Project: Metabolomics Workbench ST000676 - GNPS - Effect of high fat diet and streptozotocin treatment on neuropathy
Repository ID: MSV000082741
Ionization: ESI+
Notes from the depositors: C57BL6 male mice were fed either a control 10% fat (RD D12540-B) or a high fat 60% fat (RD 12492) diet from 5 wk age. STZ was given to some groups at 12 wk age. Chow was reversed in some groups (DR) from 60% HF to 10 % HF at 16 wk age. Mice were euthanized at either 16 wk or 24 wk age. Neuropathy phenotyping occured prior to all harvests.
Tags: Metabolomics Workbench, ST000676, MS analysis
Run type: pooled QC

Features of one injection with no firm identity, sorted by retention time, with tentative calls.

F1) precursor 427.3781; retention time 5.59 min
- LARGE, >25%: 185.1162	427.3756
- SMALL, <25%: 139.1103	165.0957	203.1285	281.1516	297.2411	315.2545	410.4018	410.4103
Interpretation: C26H51O4+; most likely C26H50O4 as [M+H]+. No structure assigned. Likely class: Fatty Acyls. A better scan would help confirm this.
Fragment ions: m/z 185.1162 C10H17O3+ | m/z 203.1285 C10H19O4+ | m/z 297.2411 C18H33O3+ | m/z 427.3756 C26H51O4+ precursor
Candidates for C26H50O4 [M+H]+, with the chance of each: 0.30 Dioctyl sebacate, CCCCCCCCOC(=O)CCCCCCCCC(=O)OCCCCCCCC | 0.07 bis(6-methylheptyl) decanedioate, CC(C)CCCCCOC(=O)CCCCCCCCC(=O)OCCCCCC(C)C | 0.06 bis (2ethylhexyl) sebacate, CCCCC(CC)COC(=O)CCCCCCCCC(=O)OCC(CC)CCCC | 0.57 none of these

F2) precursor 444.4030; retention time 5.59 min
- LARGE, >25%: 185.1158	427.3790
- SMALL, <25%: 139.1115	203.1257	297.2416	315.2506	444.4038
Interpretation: Ion formula probably C26H54NO4+. Another ion of the same compound would help confirm this.
Fragment ions: m/z 139.1115 C9H15O+ | m/z 315.2506 C18H35O4+ | m/z 427.3790 C26H51O4+ (NH3 lost) | m/z 444.4038 C26H54NO4+ precursor

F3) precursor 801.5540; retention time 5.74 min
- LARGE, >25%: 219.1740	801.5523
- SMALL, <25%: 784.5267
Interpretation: [M+NH4]+ of C48H69N3O6; best candidate, uncertain: Irganox 3114, CC(C)(C)c1cc(Cn2c(=O)n(Cc3cc(C(C)(C)C)c(O)c(C(C)(C)C)c3)c(=O)n(Cc3cc(C(C)(C)C)c(O)c(C(C)(C)C)c3)c2=O)cc(C(C)(C)C)c1O.
Fragment ions: m/z 219.1740 C15H23O+ | m/z 784.5267 C48H70N3O6+ (NH3 lost) | m/z 801.5523 C48H73N4O6+ precursor
Candidates for C48H69N3O6 [M+NH4]+, with the chance of each: 0.65 Irganox 3114, CC(C)(C)c1cc(Cn2c(=O)n(Cc3cc(C(C)(C)C)c(O)c(C(C)(C)C)c3)c(=O)n(Cc3cc(C(C)(C)C)c(O)c(C(C)(C)C)c3)c2=O)cc(C(C)(C)C)c1O | 0.35 none of these

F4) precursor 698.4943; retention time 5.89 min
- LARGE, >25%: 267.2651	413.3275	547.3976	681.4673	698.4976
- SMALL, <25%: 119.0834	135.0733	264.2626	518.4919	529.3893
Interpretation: Ion formula probably C42H68NO7+.
Fragment ions: m/z 518.4919 C34H64NO2+ | m/z 529.3893 C33H53O5+ | m/z 547.3976 C33H55O6+ | m/z 681.4673 C42H65O7+ (NH3 lost) | m/z 698.4976 C42H68NO7+ precursor

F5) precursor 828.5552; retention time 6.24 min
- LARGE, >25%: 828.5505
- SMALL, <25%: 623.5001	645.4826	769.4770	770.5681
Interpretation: Probably PC 38:6, C46H80NO8P, as [M+Na]+. Another ion of the same compound would help confirm this.
Fragment ions: m/z 769.4770 C43H71NaO8P+ (C3H9N lost) | m/z 828.5505 C46H80NNaO8P+ precursor

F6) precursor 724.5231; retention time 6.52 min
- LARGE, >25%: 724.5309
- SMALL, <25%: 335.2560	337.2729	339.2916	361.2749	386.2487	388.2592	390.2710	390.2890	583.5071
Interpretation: A weak lead: PE O-36:5, C41H74NO7P, [M+H]+.
Fragment ions: m/z 335.2560 C21H35O3+ | m/z 337.2729 C21H37O3+ | m/z 339.2916 C24H37N+• | m/z 386.2487 C27H32NO+ | m/z 388.2592 C20H39NO4P+ | m/z 583.5071 C39H67O3+ | m/z 724.5309 C41H75NO7P+ precursor

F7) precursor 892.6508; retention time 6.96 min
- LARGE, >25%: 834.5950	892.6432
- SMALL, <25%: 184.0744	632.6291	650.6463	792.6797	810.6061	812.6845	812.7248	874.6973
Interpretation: Ion formula C48H94NO11S+; adduct and structure open. A better scan would help confirm this.

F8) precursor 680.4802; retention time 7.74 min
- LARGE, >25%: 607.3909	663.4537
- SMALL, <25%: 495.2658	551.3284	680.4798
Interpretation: [M+NH4]+ of C42H63O4P; probably Tris(2,4-di-tert-butylphenyl)phosphate, CC(C)(C)c1ccc(OP(=O)(Oc2ccc(C(C)(C)C)cc2C(C)(C)C)Oc2ccc(C(C)(C)C)cc2C(C)(C)C)c(C(C)(C)C)c1 or a near isomer. Likely class: Organic phosphoric acids and derivatives.
Fragment ions: m/z 495.2658 C30H40O4P+ | m/z 551.3284 C34H48O4P+ | m/z 607.3909 C38H56O4P+ (C4H11N lost) | m/z 663.4537 C42H64O4P+ (NH3 lost) | m/z 680.4798 C42H67NO4P+ precursor
Candidates for C42H63O4P [M+NH4]+, with the chance of each: 0.39 Tris(2,4-di-tert-butylphenyl)phosphate, CC(C)(C)c1ccc(OP(=O)(Oc2ccc(C(C)(C)C)cc2C(C)(C)C)Oc2ccc(C(C)(C)C)cc2C(C)(C)C)c(C(C)(C)C)c1 | 0.61 none of these
